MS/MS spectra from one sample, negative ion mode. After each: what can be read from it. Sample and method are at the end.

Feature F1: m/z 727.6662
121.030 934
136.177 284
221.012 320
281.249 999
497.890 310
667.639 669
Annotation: Tentatively the lipid Cer 42:0;O3 (C42H85NO4, [M+CH3COO]-). What was isolated is the M+1 isotope of that ion. Estimated probability 0.63. The spectrum may be mixed. Retention time: 18.9 min. Energy setting: 30.

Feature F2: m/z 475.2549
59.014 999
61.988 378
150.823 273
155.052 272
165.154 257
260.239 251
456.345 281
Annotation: Best ion formula, uncertain: C23H39O10-. This scan alone may not settle the call. Some main peaks are unassigned, so the spectrum may be mixed. The spectrum may be mixed. Retention time: 18.9 min. Energy setting: 30.

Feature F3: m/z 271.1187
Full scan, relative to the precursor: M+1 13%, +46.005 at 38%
53.921 256
59.014 450 C2H3O2-
87.009 324 C3H3O3- loss of C10H16O3
271.119 999 C13H19O6- (precursor)
Annotation: Best ion formula, uncertain: C13H19O6-. Estimated probability 0.85. Retention time: 18.9 min. Energy setting: 30.

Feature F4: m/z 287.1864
59.014 999 C2H3O2-
185.962 36
203.973 138
227.973 133
228.980 29
Annotation: Best ion formula, uncertain: C15H27O5-. Another ion of the same compound would help confirm this. Estimated probability 0.84. The spectrum may be mixed. Retention time: 18.9 min. Energy setting: 30.

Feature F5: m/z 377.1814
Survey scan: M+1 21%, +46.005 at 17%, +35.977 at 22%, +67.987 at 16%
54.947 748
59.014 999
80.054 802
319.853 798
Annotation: Ion formula C17H29O9-; adduct and structure open. This scan alone may not settle the call. Some main peaks are unassigned, so the spectrum may be mixed. Retention time: 18.9 min. Energy setting: 30.

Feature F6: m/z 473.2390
59.014 999 C2H3O2-
151.075 284
Annotation: Best ion formula, uncertain: C23H37O10-. Another ion of the same compound would help confirm this. Estimated probability 0.52. The spectrum may be mixed. Retention time: 18.9 min. Energy setting: 30.

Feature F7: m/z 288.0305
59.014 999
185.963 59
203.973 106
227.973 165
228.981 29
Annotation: Formula candidates: C7H15NO7PS- (87% of fragment height). The spectrum may be mixed. Retention time: 18.9 min. Energy setting: 30.

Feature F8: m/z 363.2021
59.014 999 C2H3O2-
59.083 330
94.124 333
113.061 502 C6H9O2-
Annotation: Best ion formula, uncertain: C17H31O8-. Estimated probability 0.85. The spectrum may be mixed. Retention time: 18.9 min. Energy setting: 30.

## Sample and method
Organism: Caenorhabditis elegans
Instrument: Thermo Orbitrap ID-X Tribrid
Preparation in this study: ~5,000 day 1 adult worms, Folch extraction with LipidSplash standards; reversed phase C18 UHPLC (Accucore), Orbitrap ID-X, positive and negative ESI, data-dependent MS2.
Run details: medium: NGM plates with OP50, 51 mM NaCl; method: negative mode lipidomics, C18; material: whole worms (day 1 adults); genotype: osm-8(dr170) ptr-23(dr180) double mutant; time: day 1 adult
Project: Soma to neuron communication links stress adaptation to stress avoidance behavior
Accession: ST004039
